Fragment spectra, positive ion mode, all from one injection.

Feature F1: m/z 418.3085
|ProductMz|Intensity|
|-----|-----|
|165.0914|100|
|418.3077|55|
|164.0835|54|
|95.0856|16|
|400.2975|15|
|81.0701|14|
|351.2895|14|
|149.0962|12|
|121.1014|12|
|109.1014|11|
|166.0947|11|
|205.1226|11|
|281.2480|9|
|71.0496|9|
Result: Mass differences fit H2O to 400.2975. Tentative formulas, best first: C22H45NO4P+ 0.54. Top candidate: [M+H]+ of C22H44NO4P. Assuming C22H45NO4P+: peaks explained: 400.2975 C22H43NO3P+, 149.0962 C10H13O+, 109.1014 C8H13+, 95.0856 C7H11+, 81.0701 C6H9+, 71.0496 C4H7O+. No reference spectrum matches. tR 379 s.

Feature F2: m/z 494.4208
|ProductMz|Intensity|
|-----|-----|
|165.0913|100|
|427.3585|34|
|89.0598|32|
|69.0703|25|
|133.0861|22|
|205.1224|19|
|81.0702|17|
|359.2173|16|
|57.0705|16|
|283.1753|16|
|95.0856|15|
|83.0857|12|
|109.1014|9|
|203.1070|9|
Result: C30H56NO4+; most likely C30H52O4 as [M+NH4]+. No structure assigned. Class: Prenol lipids. tR 400 s.
Annotated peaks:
57.0705: C4H9+
69.0703: C5H9+
81.0702: C6H9+
83.0857: C6H11+
95.0856: C7H11+
109.1014: C8H13+
165.0913: C10H13O2+
203.1070: C13H15O2+
205.1224: C13H17O2+
427.3585: C29H47O2+ (loss of CH9NO2)

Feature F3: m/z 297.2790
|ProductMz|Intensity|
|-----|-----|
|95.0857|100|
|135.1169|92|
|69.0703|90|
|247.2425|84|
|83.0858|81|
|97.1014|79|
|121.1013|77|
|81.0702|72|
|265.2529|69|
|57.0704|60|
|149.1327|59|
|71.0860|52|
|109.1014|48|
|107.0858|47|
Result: Tentatively the lipid FA 18:1 methyl ester (C19H36O2, [M+H]+). tR 452 s.
Annotated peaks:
57.0704: C4H9+
69.0703: C5H9+
71.0860: C5H11+
81.0702: C6H9+
83.0858: C6H11+
95.0857: C7H11+
97.1014: C7H13+
107.0858: C8H11+
109.1014: C8H13+
135.1169: C10H15+
149.1327: C11H17+
247.2425: C18H31+ (loss of CH6O2)
265.2529: C18H33O+ (loss of CH4O)

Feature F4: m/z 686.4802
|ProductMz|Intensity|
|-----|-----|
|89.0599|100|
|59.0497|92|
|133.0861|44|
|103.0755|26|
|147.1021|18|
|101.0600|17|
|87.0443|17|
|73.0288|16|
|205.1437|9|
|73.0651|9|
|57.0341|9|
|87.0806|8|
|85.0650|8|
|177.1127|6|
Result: By mass alone: 147.1021 C7H15O3+, 133.0861 C6H13O3+, 103.0755 C5H11O2+, 101.0600 C5H9O2+, 89.0599 C4H9O2+, 87.0806 C5H11O+, 87.0443 C4H7O2+, 85.0650 C5H9O+, 73.0651 C4H9O+, 73.0288 C3H5O2+. Commonly read as 133.0861 (polyethylene glycol unit), 89.0599 (polyethylene glycol unit), though other structures fit. No formula scored well. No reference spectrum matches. tR 402 s.

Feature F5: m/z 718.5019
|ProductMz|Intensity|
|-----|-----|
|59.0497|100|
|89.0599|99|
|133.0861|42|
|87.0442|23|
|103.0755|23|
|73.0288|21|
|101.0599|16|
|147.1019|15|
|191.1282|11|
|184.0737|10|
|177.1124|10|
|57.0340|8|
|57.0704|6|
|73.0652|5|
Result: Tentative formulas, best first: C38H73NO9P+ 0.68. Top candidate: [M+H]+ of C38H72NO9P. Assuming C38H73NO9P+: fragment formulas: 191.1282 C9H19O4+, 184.0737 C5H15NO4P+, 147.1019 C7H15O3+, 103.0755 C5H11O2+, 101.0599 C5H9O2+, 87.0442 C4H7O2+, 73.0652 C4H9O+, 73.0288 C3H5O2+, 59.0497 C3H7O+, 57.0704 C4H9+, 57.0340 C3H5O+. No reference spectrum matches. tR 399 s.

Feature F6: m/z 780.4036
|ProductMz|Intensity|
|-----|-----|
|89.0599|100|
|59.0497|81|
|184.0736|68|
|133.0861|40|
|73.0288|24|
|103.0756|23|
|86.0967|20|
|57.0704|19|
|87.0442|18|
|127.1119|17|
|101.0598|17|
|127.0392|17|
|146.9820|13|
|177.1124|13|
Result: By mass alone: 133.0861 C6H13O3+, 127.1119 C8H15O+, 127.0392 C6H7O3+, 103.0756 C5H11O2+, 101.0598 C5H9O2+, 89.0599 C4H9O2+, 87.0442 C4H7O2+, 86.0967 C5H12N+, 73.0288 C3H5O2+, 59.0497 C3H7O+, 57.0704 C4H9+. Commonly read as 133.0861 (polyethylene glycol unit), 89.0599 (polyethylene glycol unit), though other structures fit. No formula scored well. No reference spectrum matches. tR 368 s.

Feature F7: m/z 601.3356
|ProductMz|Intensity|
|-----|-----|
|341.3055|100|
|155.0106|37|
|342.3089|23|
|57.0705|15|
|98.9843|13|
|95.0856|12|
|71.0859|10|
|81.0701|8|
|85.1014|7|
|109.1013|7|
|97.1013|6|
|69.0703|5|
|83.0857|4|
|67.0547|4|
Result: Probably LPI 18:0, C27H53O12P, as [M+H]+. tR 332 s.
Annotated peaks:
57.0705: C4H9+
69.0703: C5H9+
71.0859: C5H11+
81.0701: C6H9+
85.1014: C6H13+
95.0856: C7H11+
97.1013: C7H13+
98.9843: H4O4P+
109.1013: C8H13+
155.0106: C3H8O5P+
341.3055: C21H41O3+

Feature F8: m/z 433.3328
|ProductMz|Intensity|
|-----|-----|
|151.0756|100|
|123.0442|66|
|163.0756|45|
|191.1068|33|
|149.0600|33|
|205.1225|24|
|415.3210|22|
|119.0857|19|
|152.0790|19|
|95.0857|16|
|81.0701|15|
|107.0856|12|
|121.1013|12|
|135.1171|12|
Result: Tentative formulas, best first: C27H45O4+ 0.77. Assuming C27H45O4+: main product ions: 415.3210 C27H43O3+, 205.1225 C13H17O2+, 191.1068 C12H15O2+, 163.0756 C10H11O2+, 151.0756 C9H11O2+, 149.0600 C9H9O2+, 135.1171 C10H15+, 123.0442 C7H7O2+, 119.0857 C9H11+, 107.0856 C8H11+, 95.0857 C7H11+, 81.0701 C6H9+. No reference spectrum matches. tR 384 s.

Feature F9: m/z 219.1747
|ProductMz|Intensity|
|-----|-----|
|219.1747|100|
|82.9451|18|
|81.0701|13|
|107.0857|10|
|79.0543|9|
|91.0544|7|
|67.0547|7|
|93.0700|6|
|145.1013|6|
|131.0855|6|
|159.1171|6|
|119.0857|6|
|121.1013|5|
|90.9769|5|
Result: Composition C15H23O+; not identified further. tR 358 s.
Annotated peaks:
67.0547: C5H7+
79.0543: C6H7+
81.0701: C6H9+
91.0544: C7H7+
93.0700: C7H9+
107.0857: C8H11+
119.0857: C9H11+
131.0855: C10H11+ (loss of C5H12O)
145.1013: C11H13+ (loss of C4H10O)
159.1171: C12H15+ (loss of C3H8O)
219.1747: precursor

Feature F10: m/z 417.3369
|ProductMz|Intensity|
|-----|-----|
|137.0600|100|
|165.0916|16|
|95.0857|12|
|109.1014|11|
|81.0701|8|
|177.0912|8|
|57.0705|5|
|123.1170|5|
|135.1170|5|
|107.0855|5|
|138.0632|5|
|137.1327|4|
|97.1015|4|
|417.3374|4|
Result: Composition C27H45O3+; not identified further. A better scan would help confirm this. tR 360 s.
Annotated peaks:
57.0705: C4H9+
81.0701: C6H9+
95.0857: C7H11+
97.1015: C7H13+
107.0855: C8H11+
109.1014: C8H13+
123.1170: C9H15+
135.1170: C10H15+
137.0600: C8H9O2+
137.1327: C10H17+
165.0916: C10H13O2+
177.0912: C11H13O2+
417.3374: precursor

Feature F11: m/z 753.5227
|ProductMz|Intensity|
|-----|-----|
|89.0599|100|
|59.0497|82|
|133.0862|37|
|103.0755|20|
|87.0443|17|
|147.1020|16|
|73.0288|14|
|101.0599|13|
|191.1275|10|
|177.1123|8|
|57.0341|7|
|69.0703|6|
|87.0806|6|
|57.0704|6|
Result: By mass alone: 147.1020 C7H15O3+, 133.0862 C6H13O3+, 103.0755 C5H11O2+, 101.0599 C5H9O2+, 89.0599 C4H9O2+, 87.0806 C5H11O+, 87.0443 C4H7O2+, 73.0288 C3H5O2+, 69.0703 C5H9+, 59.0497 C3H7O+, 57.0704 C4H9+. Commonly read as 133.0862 (polyethylene glycol unit), 89.0599 (polyethylene glycol unit), though other structures fit. No formula scored well. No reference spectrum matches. tR 429 s.

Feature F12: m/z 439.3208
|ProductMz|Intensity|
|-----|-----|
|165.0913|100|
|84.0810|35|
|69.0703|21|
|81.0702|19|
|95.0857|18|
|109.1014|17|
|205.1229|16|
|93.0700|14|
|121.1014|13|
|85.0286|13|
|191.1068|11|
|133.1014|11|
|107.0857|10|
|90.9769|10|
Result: By mass alone: 165.0913 C10H13O2+, 133.1014 C10H13+, 109.1014 C8H13+, 107.0857 C8H11+, 95.0857 C7H11+, 93.0700 C7H9+, 85.0286 C4H5O2+, 84.0810 C5H10N+, 81.0702 C6H9+, 69.0703 C5H9+. Commonly read as 84.0810 (lysine or pipecolate immonium), though other structures fit. No formula scored well. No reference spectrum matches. tR 331 s.

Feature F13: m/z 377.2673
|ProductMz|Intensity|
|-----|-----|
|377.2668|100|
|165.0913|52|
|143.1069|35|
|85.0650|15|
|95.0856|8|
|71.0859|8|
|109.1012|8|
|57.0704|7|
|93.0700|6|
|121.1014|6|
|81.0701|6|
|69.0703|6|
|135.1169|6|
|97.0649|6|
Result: By mass alone: 165.0913 C10H13O2+, 143.1069 C8H15O2+, 135.1169 C10H15+, 109.1012 C8H13+, 97.0649 C6H9O+, 95.0856 C7H11+, 93.0700 C7H9+, 85.0650 C5H9O+, 81.0701 C6H9+, 71.0859 C5H11+, 69.0703 C5H9+, 57.0704 C4H9+. No formula scored well. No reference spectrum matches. tR 363 s.

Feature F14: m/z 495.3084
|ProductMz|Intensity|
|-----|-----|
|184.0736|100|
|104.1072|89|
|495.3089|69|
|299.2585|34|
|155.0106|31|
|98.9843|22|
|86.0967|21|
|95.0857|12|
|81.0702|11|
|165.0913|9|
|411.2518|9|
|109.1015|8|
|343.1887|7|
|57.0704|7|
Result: By mass alone: 165.0913 C10H13O2+, 109.1015 C8H13+, 104.1072 C5H14NO+, 95.0857 C7H11+, 86.0967 C5H12N+, 81.0702 C6H9+, 57.0704 C4H9+. Commonly read as 104.1072 (choline), though other structures fit. No formula scored well. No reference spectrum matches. tR 314 s.

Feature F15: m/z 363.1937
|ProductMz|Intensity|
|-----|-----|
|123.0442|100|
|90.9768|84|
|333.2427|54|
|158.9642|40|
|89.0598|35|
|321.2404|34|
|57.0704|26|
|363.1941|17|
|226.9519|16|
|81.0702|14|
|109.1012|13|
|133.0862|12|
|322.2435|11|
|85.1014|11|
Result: Composition C19H32KO4+; not identified further. Another ion of the same compound would help confirm this. tR 357 s.

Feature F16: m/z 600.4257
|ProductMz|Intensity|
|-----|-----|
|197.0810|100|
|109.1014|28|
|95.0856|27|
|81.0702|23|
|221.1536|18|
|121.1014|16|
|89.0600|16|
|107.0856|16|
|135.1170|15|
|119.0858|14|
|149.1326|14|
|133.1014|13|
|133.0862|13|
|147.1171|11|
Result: By mass alone: 149.1326 C11H17+, 147.1171 C11H15+, 135.1170 C10H15+, 133.1014 C10H13+, 133.0862 C6H13O3+, 119.0858 C9H11+, 109.1014 C8H13+, 107.0856 C8H11+, 95.0856 C7H11+, 89.0600 C4H9O2+, 81.0702 C6H9+. Commonly read as 89.0600 (polyethylene glycol unit), though other structures fit. No formula scored well. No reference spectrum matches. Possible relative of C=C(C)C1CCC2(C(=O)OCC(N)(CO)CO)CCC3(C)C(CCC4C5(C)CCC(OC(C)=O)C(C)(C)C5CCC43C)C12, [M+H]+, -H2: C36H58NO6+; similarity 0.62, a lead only. tR 422 s.

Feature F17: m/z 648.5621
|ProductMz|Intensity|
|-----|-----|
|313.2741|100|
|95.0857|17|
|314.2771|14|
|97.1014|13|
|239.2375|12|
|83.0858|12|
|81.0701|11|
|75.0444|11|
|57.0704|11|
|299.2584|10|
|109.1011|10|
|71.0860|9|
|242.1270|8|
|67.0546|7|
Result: By mass alone: 109.1011 C8H13+, 97.1014 C7H13+, 95.0857 C7H11+, 83.0858 C6H11+, 81.0701 C6H9+, 75.0444 C3H7O2+, 71.0860 C5H11+, 67.0546 C5H7+, 57.0704 C4H9+. No formula scored well. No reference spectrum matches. tR 478 s.

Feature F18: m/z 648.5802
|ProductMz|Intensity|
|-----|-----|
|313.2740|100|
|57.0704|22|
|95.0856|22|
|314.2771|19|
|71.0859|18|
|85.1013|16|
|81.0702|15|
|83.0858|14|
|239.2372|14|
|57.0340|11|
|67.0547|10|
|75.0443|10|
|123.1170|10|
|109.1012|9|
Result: By mass alone: 123.1170 C9H15+, 109.1012 C8H13+, 95.0856 C7H11+, 85.1013 C6H13+, 83.0858 C6H11+, 81.0702 C6H9+, 75.0443 C3H7O2+, 71.0859 C5H11+, 67.0547 C5H7+, 57.0704 C4H9+, 57.0340 C3H5O+. No formula scored well. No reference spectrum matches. tR 474 s.

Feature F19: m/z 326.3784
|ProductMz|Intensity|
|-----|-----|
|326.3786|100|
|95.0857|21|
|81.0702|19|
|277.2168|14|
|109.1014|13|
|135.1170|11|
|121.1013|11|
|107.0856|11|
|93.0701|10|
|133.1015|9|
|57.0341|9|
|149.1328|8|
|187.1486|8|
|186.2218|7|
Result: Composition C22H48N+; not identified further. A better scan would help confirm this. tR 360 s.

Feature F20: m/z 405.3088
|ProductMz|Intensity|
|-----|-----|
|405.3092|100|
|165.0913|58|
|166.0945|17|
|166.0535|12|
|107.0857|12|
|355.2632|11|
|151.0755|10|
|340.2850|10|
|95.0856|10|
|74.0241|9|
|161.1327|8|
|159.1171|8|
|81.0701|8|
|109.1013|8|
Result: By mass alone: 165.0913 C10H13O2+, 161.1327 C12H17+, 159.1171 C12H15+, 151.0755 C9H11O2+, 109.1013 C8H13+, 107.0857 C8H11+, 95.0856 C7H11+, 81.0701 C6H9+, 74.0241 C2H4NO2+. No formula scored well. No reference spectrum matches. tR 331 s.

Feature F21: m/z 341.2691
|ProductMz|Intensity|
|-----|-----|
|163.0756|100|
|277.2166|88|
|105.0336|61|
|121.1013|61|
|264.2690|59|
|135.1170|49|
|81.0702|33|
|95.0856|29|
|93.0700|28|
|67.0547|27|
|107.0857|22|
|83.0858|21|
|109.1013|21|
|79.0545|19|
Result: C20H37O4+; most likely C20H36O4 as [M+H]+. No structure assigned. tR 338 s.
Annotated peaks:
67.0547: C5H7+
79.0545: C6H7+
81.0702: C6H9+
83.0858: C6H11+
93.0700: C7H9+
95.0856: C7H11+
105.0336: C7H5O+
107.0857: C8H11+
109.1013: C8H13+
135.1170: C10H15+
163.0756: C10H11O2+
277.2166: C18H29O2+ (loss of C2H8O2)

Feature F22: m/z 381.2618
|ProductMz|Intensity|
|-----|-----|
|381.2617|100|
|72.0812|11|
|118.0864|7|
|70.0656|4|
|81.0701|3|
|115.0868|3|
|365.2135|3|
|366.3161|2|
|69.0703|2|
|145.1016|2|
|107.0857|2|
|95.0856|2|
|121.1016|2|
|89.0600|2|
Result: By mass alone: 145.1016 C11H13+, 118.0864 C5H12NO2+, 115.0868 C5H11N2O+, 107.0857 C8H11+, 95.0856 C7H11+, 89.0600 C4H9O2+, 81.0701 C6H9+, 72.0812 C4H10N+, 70.0656 C4H8N+, 69.0703 C5H9+. Commonly read as 70.0656 (proline immonium), though other structures fit. No formula scored well. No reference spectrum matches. tR 338 s.

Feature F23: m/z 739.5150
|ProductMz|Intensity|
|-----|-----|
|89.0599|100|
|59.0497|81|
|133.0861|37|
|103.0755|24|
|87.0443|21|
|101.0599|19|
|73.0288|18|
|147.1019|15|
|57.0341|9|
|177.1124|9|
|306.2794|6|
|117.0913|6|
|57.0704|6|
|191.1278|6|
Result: By mass alone: 147.1019 C7H15O3+, 133.0861 C6H13O3+, 117.0913 C6H13O2+, 103.0755 C5H11O2+, 101.0599 C5H9O2+, 89.0599 C4H9O2+, 87.0443 C4H7O2+, 73.0288 C3H5O2+, 59.0497 C3H7O+, 57.0704 C4H9+. Commonly read as 133.0861 (polyethylene glycol unit), 89.0599 (polyethylene glycol unit), though other structures fit. No formula scored well. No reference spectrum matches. tR 425 s.

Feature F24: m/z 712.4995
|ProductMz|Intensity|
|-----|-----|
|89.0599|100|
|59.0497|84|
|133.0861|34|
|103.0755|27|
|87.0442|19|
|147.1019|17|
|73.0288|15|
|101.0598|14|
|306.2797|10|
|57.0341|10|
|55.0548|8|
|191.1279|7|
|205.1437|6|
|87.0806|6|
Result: Tentative formulas, best first: C39H70NO10+ 0.71. Assuming C39H70NO10+: main product ions: 306.2797 C20H36NO+, 205.1437 C10H21O4+, 191.1279 C9H19O4+, 147.1019 C7H15O3+, 103.0755 C5H11O2+, 101.0598 C5H9O2+, 87.0806 C5H11O+, 87.0442 C4H7O2+, 73.0288 C3H5O2+, 59.0497 C3H7O+, 57.0341 C3H5O+, 55.0548 C4H7+. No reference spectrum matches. tR 415 s.

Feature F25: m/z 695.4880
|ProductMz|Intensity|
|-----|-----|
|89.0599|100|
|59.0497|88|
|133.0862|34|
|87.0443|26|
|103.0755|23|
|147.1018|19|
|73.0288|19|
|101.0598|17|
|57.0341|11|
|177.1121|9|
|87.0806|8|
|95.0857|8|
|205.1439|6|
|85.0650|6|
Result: By mass alone: 147.1018 C7H15O3+, 133.0862 C6H13O3+, 103.0755 C5H11O2+, 101.0598 C5H9O2+, 95.0857 C7H11+, 89.0599 C4H9O2+, 87.0806 C5H11O+, 87.0443 C4H7O2+, 85.0650 C5H9O+, 73.0288 C3H5O2+, 59.0497 C3H7O+. Commonly read as 133.0862 (polyethylene glycol unit), 89.0599 (polyethylene glycol unit), though other structures fit. No formula scored well. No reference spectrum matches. tR 426 s.

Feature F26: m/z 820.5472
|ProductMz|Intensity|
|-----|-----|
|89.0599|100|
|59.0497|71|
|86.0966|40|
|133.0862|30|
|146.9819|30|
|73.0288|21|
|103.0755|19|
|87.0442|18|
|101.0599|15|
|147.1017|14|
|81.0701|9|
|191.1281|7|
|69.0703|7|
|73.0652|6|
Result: Probably PC 36:4;O, C44H80NO9P, as [M+Na]+. Another ion of the same compound would help confirm this. tR 415 s.
Annotated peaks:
59.0497: C3H7O+
69.0703: C5H9+
73.0288: C3H5O2+
73.0652: C4H9O+
81.0701: C6H9+
86.0966: C5H12N+
87.0442: C4H7O2+
101.0599: C5H9O2+
103.0755: C5H11O2+
146.9819: C2H5NaO4P+
147.1017: C7H15O3+
191.1281: C9H19O4+

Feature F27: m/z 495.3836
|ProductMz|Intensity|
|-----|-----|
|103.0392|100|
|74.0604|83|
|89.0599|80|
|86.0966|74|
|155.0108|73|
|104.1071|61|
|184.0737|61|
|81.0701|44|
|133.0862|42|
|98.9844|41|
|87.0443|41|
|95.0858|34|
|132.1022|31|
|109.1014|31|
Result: By mass alone: 133.0862 C6H13O3+, 132.1022 C6H14NO2+, 109.1014 C8H13+, 104.1071 C5H14NO+, 103.0392 C4H7O3+, 95.0858 C7H11+, 89.0599 C4H9O2+, 87.0443 C4H7O2+, 86.0966 C5H12N+, 81.0701 C6H9+, 74.0604 C3H8NO+. Commonly read as 133.0862 (polyethylene glycol unit), 104.1071 (choline), 89.0599 (polyethylene glycol unit), though other structures fit. No formula scored well. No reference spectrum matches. tR 364 s.

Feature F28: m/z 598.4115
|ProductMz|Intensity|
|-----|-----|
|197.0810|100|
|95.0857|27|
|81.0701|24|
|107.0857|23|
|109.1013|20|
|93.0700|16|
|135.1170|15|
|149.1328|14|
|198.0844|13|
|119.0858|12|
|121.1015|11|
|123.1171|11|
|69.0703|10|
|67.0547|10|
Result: C36H56NO6+; most likely C36H52O6 as [M+NH4]+. No structure assigned. tR 432 s.
Annotated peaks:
67.0547: C5H7+
69.0703: C5H9+
81.0701: C6H9+
93.0700: C7H9+
95.0857: C7H11+
107.0857: C8H11+
109.1013: C8H13+
119.0858: C9H11+
123.1171: C9H15+
135.1170: C10H15+
149.1328: C11H17+
197.0810: C10H13O4+

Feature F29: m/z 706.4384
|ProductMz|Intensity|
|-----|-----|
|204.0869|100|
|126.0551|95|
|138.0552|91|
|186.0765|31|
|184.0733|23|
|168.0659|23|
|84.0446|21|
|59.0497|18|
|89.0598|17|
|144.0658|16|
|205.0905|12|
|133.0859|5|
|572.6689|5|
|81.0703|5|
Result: By mass alone: 168.0659 C8H10NO3+, 144.0658 C6H10NO3+, 138.0552 C7H8NO2+, 126.0551 C6H8NO2+, 89.0598 C4H9O2+, 84.0446 C4H6NO+, 59.0497 C3H7O+. Commonly read as 89.0598 (polyethylene glycol unit), 84.0446 (glutamate or glutamine fragment), though other structures fit. No formula scored well. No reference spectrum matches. tR 325 s.

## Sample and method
Sample origin: Mus musculus
Mass spectrometer: Q Exactive
Material: feces
Method: C18 positive mode DDA Q Exactive
Study: Maternal Infant Mouse Antibiotics
Repository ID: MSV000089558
